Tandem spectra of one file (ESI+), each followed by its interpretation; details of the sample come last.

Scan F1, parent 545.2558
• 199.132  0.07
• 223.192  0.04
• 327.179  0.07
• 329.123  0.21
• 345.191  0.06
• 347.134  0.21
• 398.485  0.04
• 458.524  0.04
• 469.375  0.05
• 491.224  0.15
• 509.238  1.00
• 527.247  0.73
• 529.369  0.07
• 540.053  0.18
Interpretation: Ion formula probably C26H41O12+. This scan alone may not settle the call. Confidence 0.56. Observed at 729 s.
Assigned peaks: 199.132 C11H19O3+; 327.179 C17H27O6+; 329.123 C15H21O8+; 345.191 C17H29O7+; 347.134 C15H23O9+; 491.224 C26H35O9+ loss of 3 H2O; 509.238 C26H37O10+ loss of 2 H2O; 527.247 C26H39O11+ loss of H2O

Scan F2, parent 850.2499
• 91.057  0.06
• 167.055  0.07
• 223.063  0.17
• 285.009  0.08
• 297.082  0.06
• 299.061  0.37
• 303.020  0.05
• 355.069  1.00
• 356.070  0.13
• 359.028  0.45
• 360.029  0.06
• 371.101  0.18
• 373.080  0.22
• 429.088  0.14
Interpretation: Reads as siloxane background ion. Confidence 0.95. Observed at 704 s.

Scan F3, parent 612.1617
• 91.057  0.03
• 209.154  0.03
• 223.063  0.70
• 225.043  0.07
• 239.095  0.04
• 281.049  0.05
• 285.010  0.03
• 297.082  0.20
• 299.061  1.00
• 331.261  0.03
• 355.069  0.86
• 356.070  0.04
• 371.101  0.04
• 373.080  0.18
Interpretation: Reads as siloxane background ion. Confidence 0.95. Observed at 655 s.

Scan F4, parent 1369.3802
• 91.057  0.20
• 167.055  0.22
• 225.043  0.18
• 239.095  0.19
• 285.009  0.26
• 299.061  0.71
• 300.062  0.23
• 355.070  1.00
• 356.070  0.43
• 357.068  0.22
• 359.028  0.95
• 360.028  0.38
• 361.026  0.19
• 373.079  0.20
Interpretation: Reads as siloxane background ion. Confidence 0.95. Observed at 677 s.

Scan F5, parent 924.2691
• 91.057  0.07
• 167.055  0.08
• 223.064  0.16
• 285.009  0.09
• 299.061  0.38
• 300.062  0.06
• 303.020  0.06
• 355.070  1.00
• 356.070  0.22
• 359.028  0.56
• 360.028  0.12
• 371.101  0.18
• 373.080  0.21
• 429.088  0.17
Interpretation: Reads as siloxane background ion. Confidence 0.95. Observed at 661 s.

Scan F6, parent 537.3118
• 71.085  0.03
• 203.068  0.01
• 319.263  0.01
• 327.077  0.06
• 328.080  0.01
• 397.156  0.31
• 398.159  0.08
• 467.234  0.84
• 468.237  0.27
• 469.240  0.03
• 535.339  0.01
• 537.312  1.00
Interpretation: Tentatively tris[4-(2-methylbutan-2-yl)phenyl] phosphate, CCC(C)(C)c1ccc(OP(=O)(Oc2ccc(C(C)(C)CC)cc2)Oc2ccc(C(C)(C)CC)cc2)cc1 or a related isomer (C33H45O4P, [M+H]+). Confidence 0.50. Observed at 654 s.
Assigned peaks: 327.077 C18H16O4P+; 397.156 C23H26O4P+; 467.234 C28H36O4P+ loss of C5H10; 537.312 C33H46O4P+ (precursor)
Chance of each structure for C33H45O4P [M+H]+: tris[4-(2-methylbutan-2-yl)phenyl] phosphate, CCC(C)(C)c1ccc(OP(=O)(Oc2ccc(C(C)(C)CC)cc2)Oc2ccc(C(C)(C)CC)cc2)cc1 (0.42); tris[2-(2-methylbutan-2-yl)phenyl] phosphate, CCC(C)(C)c1ccccc1OP(=O)(Oc1ccccc1C(C)(C)CC)Oc1ccccc1C(C)(C)CC (0.10); none of these (0.48)

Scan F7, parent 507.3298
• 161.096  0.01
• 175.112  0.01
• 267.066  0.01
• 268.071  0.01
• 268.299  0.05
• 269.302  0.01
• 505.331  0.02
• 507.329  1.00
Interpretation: Ion formula probably C27H48NaO7+. This scan alone may not settle the call. Observed at 699 s.

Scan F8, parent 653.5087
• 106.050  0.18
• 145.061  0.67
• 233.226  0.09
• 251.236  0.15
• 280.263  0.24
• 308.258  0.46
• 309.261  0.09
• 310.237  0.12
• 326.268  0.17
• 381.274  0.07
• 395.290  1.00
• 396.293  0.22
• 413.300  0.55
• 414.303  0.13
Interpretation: Likely formula C37H68N2O7 ([M+H]+, ion C37H69N2O7+). Confidence 0.97. Observed at 689 s.
Assigned peaks: 106.050 C3H8NO3+; 145.061 C5H9N2O3+; 233.226 C17H29+; 251.236 C17H31O+; 280.263 C18H34NO+; 308.258 C19H34NO2+; 310.237 C18H32NO3+; 326.268 C19H36NO3+; 381.274 C21H37N2O4+; 395.290 C22H39N2O4+; 413.300 C22H41N2O5+
Chance of each structure for C37H68N2O7 [M+H]+: CC(C)CCCCCCCC=CCCC(=O)OC(CCCCCCCCCCCC(C)C)CC(=O)NCC(=O)NC(CO)C(=O)O (0.19); CCCCCC=CCCCCCCCC(=O)OC(CCCCCCCC)CCCCCCCC(=O)NCC(=O)NC(CO)C(=O)O (0.14); CCC(C)CCCCCCCCCCC(CC(=O)NCC(=O)NC(CO)C(=O)O)OC(=O)CCC=CCCCCCCCC(C)C (in silico) (0.03); none of these (0.64)

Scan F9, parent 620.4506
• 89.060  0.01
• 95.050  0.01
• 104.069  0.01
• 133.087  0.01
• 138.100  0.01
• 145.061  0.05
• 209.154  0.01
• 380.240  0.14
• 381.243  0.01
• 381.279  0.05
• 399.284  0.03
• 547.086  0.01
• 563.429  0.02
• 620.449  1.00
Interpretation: Low-mass fragments fit 145.061 C5H9N2O3+, 95.050 C6H7O+, 89.060 C4H9O2+. Observed at 676 s.

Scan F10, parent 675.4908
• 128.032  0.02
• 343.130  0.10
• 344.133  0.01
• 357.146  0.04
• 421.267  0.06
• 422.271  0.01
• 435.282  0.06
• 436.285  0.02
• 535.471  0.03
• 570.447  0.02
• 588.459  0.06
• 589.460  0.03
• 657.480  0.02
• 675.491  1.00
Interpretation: Tentatively CCCCC=CCCCCCCCC(=O)OC(CCCCCCCCC)CCCCCCCC(=O)NCC(=O)NC(CO)C(=O)O or a related isomer (C37H68N2O7, [M+Na]+). Class: Carboxylic acids and derivatives. Another ion of the same compound would help confirm this. Confidence 0.52. Observed at 687 s.
Assigned peaks: 128.032 C3H7NNaO3+; 421.267 C21H38N2NaO5+; 435.282 C22H40N2NaO5+; 570.447 C34H61NNaO4+; 657.480 C37H66N2NaO6+ loss of H2O; 675.491 C37H68N2NaO7+ (precursor)

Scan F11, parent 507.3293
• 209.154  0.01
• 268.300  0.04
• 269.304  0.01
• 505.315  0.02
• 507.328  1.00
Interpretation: Ion formula probably C27H48NaO7+. This scan alone may not settle the call. Observed at 664 s.

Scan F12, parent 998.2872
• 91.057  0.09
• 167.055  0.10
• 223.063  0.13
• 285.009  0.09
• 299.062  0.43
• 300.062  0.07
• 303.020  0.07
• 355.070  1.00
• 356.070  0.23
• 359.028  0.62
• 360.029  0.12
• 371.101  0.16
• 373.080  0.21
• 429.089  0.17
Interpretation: Reads as siloxane background ion. Confidence 0.95. Observed at 676 s.

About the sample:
Sample origin: Ostreopsis
Acquired on: LTQ Orbitrap Elite
Preparation in this study: Culture supernatant extracted by solid phase extraction on PPL at pH 2 or pH 8, eluted with methanol; LC-MS/MS on LTQ Orbitrap Elite, HCD 25 fragmentation in some runs.
Method: HCD 25 fragmentation
Material: culture supernatant
Extract: PPL solid phase extraction at pH 8
Data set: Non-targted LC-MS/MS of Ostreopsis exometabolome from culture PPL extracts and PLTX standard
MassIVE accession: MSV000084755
